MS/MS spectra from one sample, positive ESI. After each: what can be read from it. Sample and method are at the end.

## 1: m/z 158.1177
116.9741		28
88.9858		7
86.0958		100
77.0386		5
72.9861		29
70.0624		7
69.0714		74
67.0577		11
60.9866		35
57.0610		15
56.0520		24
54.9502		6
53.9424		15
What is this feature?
Best ion formula, uncertain: C8H16NO2+. May be an in-source fragment. Some main peaks are unassigned, so the spectrum may be mixed. Elutes at 9.5 min.

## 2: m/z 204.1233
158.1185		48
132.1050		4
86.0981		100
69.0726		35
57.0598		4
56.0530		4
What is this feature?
The ion is C9H18NO4+. Another ion of the same compound would help confirm this. Some main peaks are unassigned, so the spectrum may be mixed. Elutes at 9.5 min.

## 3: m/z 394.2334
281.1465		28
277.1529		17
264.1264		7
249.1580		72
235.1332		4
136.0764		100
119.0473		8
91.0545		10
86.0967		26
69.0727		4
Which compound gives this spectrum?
[M+H]+ of C20H31N3O5; a weak lead is Ile-Tyr-Val, CCC(C)C(N)C(=O)NC(Cc1ccc(O)cc1)C(=O)NC(C(=O)O)C(C)C or something close to it. Elutes at 9.4 min.
Annotated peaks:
- m/z 86.0967 C5H12N+
- m/z 91.0545 C7H7+
- m/z 136.0764 C8H10NO+
- m/z 235.1332 C14H19O3+
Structure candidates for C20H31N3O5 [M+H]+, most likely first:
- 0.28 Ile-Tyr-Val, CCC(C)C(N)C(=O)NC(Cc1ccc(O)cc1)C(=O)NC(C(=O)O)C(C)C
- 0.05 Tyr-Ile-Val, CCC(C)C(NC(=O)C(N)Cc1ccc(O)cc1)C(=O)NC(C(=O)O)C(C)C
- 0.05 Leu-Tyr-Val, CC(C)CC(N)C(=O)NC(Cc1ccc(O)cc1)C(=O)NC(C(=O)O)C(C)C
- 0.04 Tyr-Leu-Val, CC(C)CC(NC(=O)C(N)Cc1ccc(O)cc1)C(=O)NC(C(=O)O)C(C)C
- 0.58 other

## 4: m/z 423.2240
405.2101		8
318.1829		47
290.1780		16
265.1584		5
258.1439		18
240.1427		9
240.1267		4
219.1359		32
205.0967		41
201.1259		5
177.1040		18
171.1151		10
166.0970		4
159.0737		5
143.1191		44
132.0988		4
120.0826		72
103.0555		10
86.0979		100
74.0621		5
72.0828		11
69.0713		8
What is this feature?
Likely formula C20H30N4O6 ([M+H]+, ion C20H31N4O6+). Elutes at 9.5 min.

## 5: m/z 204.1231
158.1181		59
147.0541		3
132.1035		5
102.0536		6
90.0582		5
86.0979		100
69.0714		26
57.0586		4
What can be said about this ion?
The ion is C9H18NO4+. Another ion of the same compound would help confirm this. Elutes at 9.4 min.

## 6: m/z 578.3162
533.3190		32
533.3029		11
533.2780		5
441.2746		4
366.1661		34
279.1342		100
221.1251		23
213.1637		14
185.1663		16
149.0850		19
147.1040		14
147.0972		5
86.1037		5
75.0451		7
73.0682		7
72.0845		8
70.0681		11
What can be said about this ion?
Best ion formula, uncertain: C28H44N5O8+. Elutes at 9.4 min.
Annotated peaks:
- m/z 75.0451 C3H7O2+
- m/z 147.1040 C10H13N+•
- m/z 149.0850 C9H11NO+•
- m/z 185.1663 C10H21N2O+
- m/z 213.1637 C16H21+
- m/z 221.1251 C7H17N4O4+
- m/z 279.1342 C14H19N2O4+
- m/z 366.1661 C17H24N3O6+
- m/z 533.3190 C27H43N5O6+•
Structure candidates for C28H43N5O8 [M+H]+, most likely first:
- 0.10 CCC(C)C(NC(=O)C(N)C(C)C)C(=O)NC(CO)C(=O)N1CCCC1C(=O)NC(Cc1ccc(O)cc1)C(=O)O (in silico)
- 0.90 other

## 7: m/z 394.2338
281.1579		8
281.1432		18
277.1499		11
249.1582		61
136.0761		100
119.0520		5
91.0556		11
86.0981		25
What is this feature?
[M+H]+ of C20H31N3O5; a weak lead is Ile-Tyr-Val, CCC(C)C(N)C(=O)NC(Cc1ccc(O)cc1)C(=O)NC(C(=O)O)C(C)C or something close to it. Elutes at 9.4 min.
Annotated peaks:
- m/z 91.0556 C7H7+
- m/z 136.0761 C8H10NO+
- m/z 281.1432 C18H19NO2+•
Structure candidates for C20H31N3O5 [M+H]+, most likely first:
- 0.28 Ile-Tyr-Val, CCC(C)C(N)C(=O)NC(Cc1ccc(O)cc1)C(=O)NC(C(=O)O)C(C)C
- 0.05 Tyr-Ile-Val, CCC(C)C(NC(=O)C(N)Cc1ccc(O)cc1)C(=O)NC(C(=O)O)C(C)C
- 0.05 Leu-Tyr-Val, CC(C)CC(N)C(=O)NC(Cc1ccc(O)cc1)C(=O)NC(C(=O)O)C(C)C
- 0.04 Tyr-Leu-Val, CC(C)CC(NC(=O)C(N)Cc1ccc(O)cc1)C(=O)NC(C(=O)O)C(C)C
- 0.58 other

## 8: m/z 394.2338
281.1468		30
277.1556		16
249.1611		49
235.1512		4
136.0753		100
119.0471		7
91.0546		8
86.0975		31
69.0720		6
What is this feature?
[M+H]+ of C20H31N3O5; a weak lead is Ile-Tyr-Val, CCC(C)C(N)C(=O)NC(Cc1ccc(O)cc1)C(=O)NC(C(=O)O)C(C)C or something close to it. Elutes at 9.4 min.
Annotated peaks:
- m/z 86.0975 C5H12N+
- m/z 91.0546 C7H7+
- m/z 136.0753 C8H10NO+
- m/z 249.1611 C14H21N2O2+
- m/z 277.1556 C15H21N2O3+
Structure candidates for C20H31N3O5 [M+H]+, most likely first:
- 0.28 Ile-Tyr-Val, CCC(C)C(N)C(=O)NC(Cc1ccc(O)cc1)C(=O)NC(C(=O)O)C(C)C
- 0.05 Tyr-Ile-Val, CCC(C)C(NC(=O)C(N)Cc1ccc(O)cc1)C(=O)NC(C(=O)O)C(C)C
- 0.05 Leu-Tyr-Val, CC(C)CC(N)C(=O)NC(Cc1ccc(O)cc1)C(=O)NC(C(=O)O)C(C)C
- 0.04 Tyr-Leu-Val, CC(C)CC(NC(=O)C(N)Cc1ccc(O)cc1)C(=O)NC(C(=O)O)C(C)C
- 0.58 other

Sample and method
Source given for the study: vinegar
MS platform: Agilent 5977B,  TripleTOF5600
Sample: material: commercial vinegar
Dataset: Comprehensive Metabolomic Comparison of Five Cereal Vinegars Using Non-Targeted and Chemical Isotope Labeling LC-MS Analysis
